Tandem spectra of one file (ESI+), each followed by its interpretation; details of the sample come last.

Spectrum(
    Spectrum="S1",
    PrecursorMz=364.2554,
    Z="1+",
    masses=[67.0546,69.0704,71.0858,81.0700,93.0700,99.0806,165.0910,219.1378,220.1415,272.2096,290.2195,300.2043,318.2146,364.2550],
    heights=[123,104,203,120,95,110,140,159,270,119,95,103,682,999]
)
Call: Neutral losses: C2H6O to 318.2146. Fragments with one fitting formula: 99.0806 C6H11O+, 93.0700 C7H9+, 81.0700 C6H9+, 71.0858 C5H11+, 69.0704 C5H9+, 67.0546 C5H7+. Eluted at 412 s.

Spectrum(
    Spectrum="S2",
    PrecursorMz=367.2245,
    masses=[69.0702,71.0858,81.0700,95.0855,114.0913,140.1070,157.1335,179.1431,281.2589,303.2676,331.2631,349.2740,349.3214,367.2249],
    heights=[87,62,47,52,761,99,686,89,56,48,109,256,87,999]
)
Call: Tentative composition C22H32NaO3+. This ion alone may not settle the call. Eluted at 416 s.

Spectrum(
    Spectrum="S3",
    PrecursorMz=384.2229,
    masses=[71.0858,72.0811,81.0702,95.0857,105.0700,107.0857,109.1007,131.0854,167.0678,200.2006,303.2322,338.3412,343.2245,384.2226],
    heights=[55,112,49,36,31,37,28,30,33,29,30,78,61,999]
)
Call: Fragments with one fitting formula: 131.0854 C10H11+, 109.1007 C8H13+, 107.0857 C8H11+, 105.0700 C8H9+, 95.0857 C7H11+, 81.0702 C6H9+, 72.0811 C4H10N+, 71.0858 C5H11+. Eluted at 419 s.

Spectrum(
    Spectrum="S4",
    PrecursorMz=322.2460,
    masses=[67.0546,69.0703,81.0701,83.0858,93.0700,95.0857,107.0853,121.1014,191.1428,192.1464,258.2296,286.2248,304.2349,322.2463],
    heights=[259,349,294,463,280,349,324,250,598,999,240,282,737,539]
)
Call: Tentative composition C20H33O3+. What was isolated is the M+1 isotope of that ion. Eluted at 420 s.

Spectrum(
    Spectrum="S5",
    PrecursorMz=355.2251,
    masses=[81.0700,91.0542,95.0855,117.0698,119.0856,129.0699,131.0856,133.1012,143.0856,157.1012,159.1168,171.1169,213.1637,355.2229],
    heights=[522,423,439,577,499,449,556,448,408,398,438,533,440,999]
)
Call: Tentative composition C21H32NaO3+. Eluted at 423 s.
Fragment ions: 81.0700 C6H9+; 91.0542 C7H7+; 95.0855 C7H11+; 117.0698 C9H9+; 119.0856 C9H11+; 129.0699 C10H9+; 131.0856 C10H11+; 143.0856 C11H11+; 157.1012 C12H13+; 159.1168 C12H15+; 171.1169 C13H15+; 213.1637 C16H21+; 355.2229 C21H32NaO3+ (precursor)

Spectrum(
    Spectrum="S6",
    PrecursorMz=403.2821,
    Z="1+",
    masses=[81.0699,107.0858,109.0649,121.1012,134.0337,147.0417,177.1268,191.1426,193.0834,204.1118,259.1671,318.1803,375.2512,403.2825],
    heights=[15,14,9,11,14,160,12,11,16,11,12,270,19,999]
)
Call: Tentative composition C23H40NaO4+. Eluted at 423 s.
Fragment ions: 81.0699 C6H9+; 107.0858 C8H11+; 147.0417 C7H8NaO2+; 177.1268 C12H17O+; 191.1426 C13H19O+; 193.0834 C9H14NaO3+; 259.1671 C15H24NaO2+; 318.1803 C17H27NaO4+•; 375.2512 C21H36NaO4+ loss of C2H4; 403.2825 C23H40NaO4+ (precursor)

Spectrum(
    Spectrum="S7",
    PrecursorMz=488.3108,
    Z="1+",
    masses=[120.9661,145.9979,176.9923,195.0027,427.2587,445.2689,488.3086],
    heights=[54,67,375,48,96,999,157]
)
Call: Likely the lipid LPE O-18:1 (C23H48NO6P, [M+Na]+). Eluted at 424 s.
Fragment ions: 145.9979 C2H6NNaO3P+; 176.9923 C3H7NaO5P+; 195.0027 C3H9NaO6P+; 427.2587 C21H41NaO5P+ loss of C2H7NO; 445.2689 C21H43NaO6P+ loss of C2H5N; 488.3086 C23H48NNaO6P+ (precursor)

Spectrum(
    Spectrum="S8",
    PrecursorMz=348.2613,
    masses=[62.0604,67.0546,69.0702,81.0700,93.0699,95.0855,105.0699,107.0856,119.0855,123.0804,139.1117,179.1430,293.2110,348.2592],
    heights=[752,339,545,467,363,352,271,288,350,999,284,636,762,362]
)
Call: Tentative composition C22H35O3+. What was isolated is the M+1 isotope of that ion. Eluted at 424 s.

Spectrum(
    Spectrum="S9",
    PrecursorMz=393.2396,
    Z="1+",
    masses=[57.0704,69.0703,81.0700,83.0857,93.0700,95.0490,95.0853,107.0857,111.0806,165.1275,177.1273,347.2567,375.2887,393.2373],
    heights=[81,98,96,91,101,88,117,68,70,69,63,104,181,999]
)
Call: Fragments with one fitting formula: 165.1275 C11H17O+, 111.0806 C7H11O+, 107.0857 C8H11+, 95.0853 C7H11+, 95.0490 C6H7O+, 93.0700 C7H9+, 83.0857 C6H11+, 81.0700 C6H9+, 69.0703 C5H9+, 57.0704 C4H9+. Eluted at 424 s.

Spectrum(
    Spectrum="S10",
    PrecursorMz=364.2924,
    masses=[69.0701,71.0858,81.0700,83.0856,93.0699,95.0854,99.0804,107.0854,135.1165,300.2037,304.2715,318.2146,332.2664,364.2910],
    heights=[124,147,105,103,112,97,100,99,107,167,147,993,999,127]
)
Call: Neutral losses: CH4O to 332.2664, C2H4O2 to 304.2715. Fragments with one fitting formula: 135.1165 C10H15+, 107.0854 C8H11+, 99.0804 C6H11O+, 95.0854 C7H11+, 93.0699 C7H9+, 83.0856 C6H11+, 81.0700 C6H9+, 71.0858 C5H11+, 69.0701 C5H9+. Eluted at 425 s.

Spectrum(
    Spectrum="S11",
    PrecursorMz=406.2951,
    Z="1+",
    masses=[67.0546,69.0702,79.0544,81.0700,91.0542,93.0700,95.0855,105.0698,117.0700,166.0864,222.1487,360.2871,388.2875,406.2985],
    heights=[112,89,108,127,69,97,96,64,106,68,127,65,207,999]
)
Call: Fragments with one fitting formula: 117.0700 C9H9+, 105.0698 C8H9+, 95.0855 C7H11+, 93.0700 C7H9+, 91.0542 C7H7+, 81.0700 C6H9+, 79.0544 C6H7+, 69.0702 C5H9+, 67.0546 C5H7+. Eluted at 425 s.

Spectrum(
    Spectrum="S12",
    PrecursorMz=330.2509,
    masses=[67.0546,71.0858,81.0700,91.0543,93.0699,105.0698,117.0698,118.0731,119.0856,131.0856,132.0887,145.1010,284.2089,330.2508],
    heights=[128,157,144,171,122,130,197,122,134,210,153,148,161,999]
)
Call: Composition C22H33O2+; not identified further. What was isolated is the M+1 isotope of that ion. Eluted at 427 s.

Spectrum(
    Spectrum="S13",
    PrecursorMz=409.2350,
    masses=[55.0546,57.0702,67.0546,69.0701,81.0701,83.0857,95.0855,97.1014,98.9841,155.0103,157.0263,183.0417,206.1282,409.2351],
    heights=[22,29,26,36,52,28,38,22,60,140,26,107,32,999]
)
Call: Tentatively the lipid LPA 16:1 (C19H37O7P, [M+H]+). Eluted at 427 s.
Fragment ions: 55.0546 C4H7+; 57.0702 C4H9+; 67.0546 C5H7+; 69.0701 C5H9+; 81.0701 C6H9+; 83.0857 C6H11+; 95.0855 C7H11+; 97.1014 C7H13+; 98.9841 H4O4P+; 155.0103 C3H8O5P+; 157.0263 C3H10O5P+; 183.0417 C5H12O5P+; 409.2351 C19H38O7P+ (precursor)

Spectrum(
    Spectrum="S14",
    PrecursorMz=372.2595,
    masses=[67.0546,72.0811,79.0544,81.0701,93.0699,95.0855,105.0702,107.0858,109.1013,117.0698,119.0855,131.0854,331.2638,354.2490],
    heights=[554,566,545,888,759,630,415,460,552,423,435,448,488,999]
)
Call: Neutral losses: H2O to 354.2490. Fragments with one fitting formula: 131.0854 C10H11+, 119.0855 C9H11+, 117.0698 C9H9+, 109.1013 C8H13+, 107.0858 C8H11+, 105.0702 C8H9+, 95.0855 C7H11+, 93.0699 C7H9+, 81.0701 C6H9+, 79.0544 C6H7+, 72.0811 C4H10N+, 67.0546 C5H7+. Eluted at 428 s.

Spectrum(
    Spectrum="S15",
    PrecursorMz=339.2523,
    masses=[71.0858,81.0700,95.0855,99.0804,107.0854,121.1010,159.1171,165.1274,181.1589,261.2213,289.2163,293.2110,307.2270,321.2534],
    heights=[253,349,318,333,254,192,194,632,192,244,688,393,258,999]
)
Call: Tentative composition C20H35O4+. Eluted at 429 s.
Fragment ions: 71.0858 C5H11+; 81.0700 C6H9+; 95.0855 C7H11+; 99.0804 C6H11O+; 107.0854 C8H11+; 159.1171 C12H15+; 165.1274 C11H17O+; 181.1589 C12H21O+; 261.2213 C18H29O+ loss of C2H6O3; 289.2163 C19H29O2+ loss of CH6O2; 293.2110 C18H29O3+ loss of C2H6O; 307.2270 C19H31O3+ loss of CH4O

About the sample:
Source given for the study: environmental samples
MS platform: Q Exactive
Study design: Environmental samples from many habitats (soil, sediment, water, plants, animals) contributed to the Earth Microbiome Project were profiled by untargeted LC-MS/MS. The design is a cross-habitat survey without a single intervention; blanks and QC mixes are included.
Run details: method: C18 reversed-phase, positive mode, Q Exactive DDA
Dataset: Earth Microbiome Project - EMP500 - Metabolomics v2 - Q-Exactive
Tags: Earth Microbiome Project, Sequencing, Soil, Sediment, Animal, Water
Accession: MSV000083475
